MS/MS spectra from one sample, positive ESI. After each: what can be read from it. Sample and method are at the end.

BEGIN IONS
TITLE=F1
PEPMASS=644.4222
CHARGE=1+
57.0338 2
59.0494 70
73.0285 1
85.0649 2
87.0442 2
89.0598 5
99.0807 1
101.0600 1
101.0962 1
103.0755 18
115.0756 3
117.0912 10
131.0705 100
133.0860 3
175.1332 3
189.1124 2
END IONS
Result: Likely formula C30H58O13 ([M+NH4]+, ion C30H62NO13+). (p = 0.89). Observed at 18.2 min.
Annotated peaks: 131.0705 C6H11O3+ | 117.0912 C6H13O2+ | 103.0755 C5H11O2+ | 89.0598 C4H9O2+ | 59.0494 C3H7O+

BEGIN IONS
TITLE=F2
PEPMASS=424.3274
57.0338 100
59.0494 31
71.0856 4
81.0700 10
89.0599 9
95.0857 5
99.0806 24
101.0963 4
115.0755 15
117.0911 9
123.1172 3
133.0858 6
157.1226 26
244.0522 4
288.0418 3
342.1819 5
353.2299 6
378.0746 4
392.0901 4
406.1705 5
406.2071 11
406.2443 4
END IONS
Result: Tentatively C=CCOCC(C)OCC(C)OCC(C)OCC(C)OCC(C)OCC(C)O (C21H42O7, [M+NH4]+). (p = 0.58). Observed at 18.1 min.
Structure candidates for C21H42O7 [M+NH4]+, most likely first: C=CCOCC(C)OCC(C)OCC(C)OCC(C)OCC(C)OCC(C)O, p=0.58 | C=CCOC(C)COC(C)COC(C)COC(C)COC(C)COC(C)CO (in silico), p=0.03 | something else, p=0.39
Annotated peaks: 157.1226 C9H17O2+ | 133.0858 C6H13O3+ | 117.0911 C6H13O2+ | 115.0755 C6H11O2+ | 99.0806 C6H11O+ | 95.0857 C7H11+ | 89.0599 C4H9O2+ | 81.0700 C6H9+ | 59.0494 C3H7O+ | 57.0338 C3H5O+

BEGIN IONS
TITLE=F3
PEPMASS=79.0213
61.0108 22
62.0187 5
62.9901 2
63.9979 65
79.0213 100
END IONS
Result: C2H6OS, seen as [M+H]+; assigned to Dimethyl sulfoxide, C[S+](C)[O-]. (p = 0.90). Observed at 18.2 min.
Structure candidates for C2H6OS [M+H]+, most likely first: Dimethyl sulfoxide, C[S+](C)[O-], p=0.90 | something else, p=0.10
Annotated peaks: 79.0213 C2H7OS+ (precursor) | 61.0108 C2H5S+ loss of H2O

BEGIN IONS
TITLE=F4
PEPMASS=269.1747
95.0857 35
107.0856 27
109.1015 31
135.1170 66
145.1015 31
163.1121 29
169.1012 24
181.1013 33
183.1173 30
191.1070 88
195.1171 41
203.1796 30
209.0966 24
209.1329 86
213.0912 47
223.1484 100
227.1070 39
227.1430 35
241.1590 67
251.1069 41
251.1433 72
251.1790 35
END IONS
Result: Ion formula C15H25O4+; adduct and structure open. This ion alone may not settle the call. Observed at 18.2 min.

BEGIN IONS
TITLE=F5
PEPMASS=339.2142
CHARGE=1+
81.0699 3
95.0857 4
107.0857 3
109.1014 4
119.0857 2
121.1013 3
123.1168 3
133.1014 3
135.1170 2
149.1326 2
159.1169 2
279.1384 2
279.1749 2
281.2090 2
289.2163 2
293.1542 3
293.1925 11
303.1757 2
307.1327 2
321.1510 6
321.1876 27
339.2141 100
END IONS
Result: Fragments with one fitting formula: 159.1169 C12H15+, 149.1326 C11H17+, 135.1170 C10H15+, 133.1014 C10H13+, 123.1168 C9H15+, 121.1013 C9H13+, 119.0857 C9H11+, 109.1014 C8H13+, 107.0857 C8H11+, 95.0857 C7H11+, 81.0699 C6H9+. Observed at 18.2 min.

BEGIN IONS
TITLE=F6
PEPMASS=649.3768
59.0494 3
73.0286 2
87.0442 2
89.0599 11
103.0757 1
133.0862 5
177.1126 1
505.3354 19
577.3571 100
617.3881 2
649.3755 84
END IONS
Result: Likely formula C30H58O13 ([M+Na]+, ion C30H58NaO13+). (p = 0.83). Observed at 18.2 min.
Structure candidates for C30H58O13 [M+Na]+, most likely first: CCCCCCCCC(=O)OCCOCCOCCOCCOCCOCCOCCOCCOCCOCCC(=O)O, p=0.12 | something else, p=0.88
Annotated peaks: 649.3755 C30H58NaO13+ (precursor) | 505.3354 C24H50NaO9+ | 133.0862 C6H13O3+ | 89.0599 C4H9O2+

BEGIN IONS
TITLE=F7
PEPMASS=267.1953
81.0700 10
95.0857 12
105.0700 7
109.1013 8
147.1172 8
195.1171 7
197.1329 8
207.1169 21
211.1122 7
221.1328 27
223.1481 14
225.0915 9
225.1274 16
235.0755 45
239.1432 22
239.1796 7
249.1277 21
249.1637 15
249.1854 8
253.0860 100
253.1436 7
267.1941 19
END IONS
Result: Likely formula C16H26O3 ([M+H]+, ion C16H27O3+). Observed at 18.3 min.

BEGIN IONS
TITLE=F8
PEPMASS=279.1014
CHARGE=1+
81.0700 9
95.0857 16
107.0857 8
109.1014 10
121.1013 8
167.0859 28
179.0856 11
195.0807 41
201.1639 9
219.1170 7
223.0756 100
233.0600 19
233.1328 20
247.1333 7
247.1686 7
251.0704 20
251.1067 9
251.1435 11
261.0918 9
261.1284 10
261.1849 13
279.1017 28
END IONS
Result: Ion formula C18H15O3+; adduct and structure open. This scan alone may not settle the call. (p = 0.97). Observed at 18.3 min.
Annotated peaks: 279.1017 C18H15O3+ (precursor) | 261.0918 C18H13O2+ loss of H2O | 251.1067 C17H15O2+ loss of CO | 251.0704 C16H11O3+ loss of C2H4 | 233.0600 C16H9O2+ loss of C2H6O | 223.0756 C15H11O2+ loss of C3H4O | 195.0807 C14H11O+ loss of C4H4O2 | 179.0856 C14H11+ | 167.0859 C13H11+ | 81.0700 C6H9+

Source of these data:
Instrument: Q Exactive HF
Sample: material: river surface water; setting: river, Luxembourg monitoring; extract: solid-phase extraction (HLB disk), acetonitrile/water 10:90; method: LC-HRMS Q Exactive HF, positive mode
Title: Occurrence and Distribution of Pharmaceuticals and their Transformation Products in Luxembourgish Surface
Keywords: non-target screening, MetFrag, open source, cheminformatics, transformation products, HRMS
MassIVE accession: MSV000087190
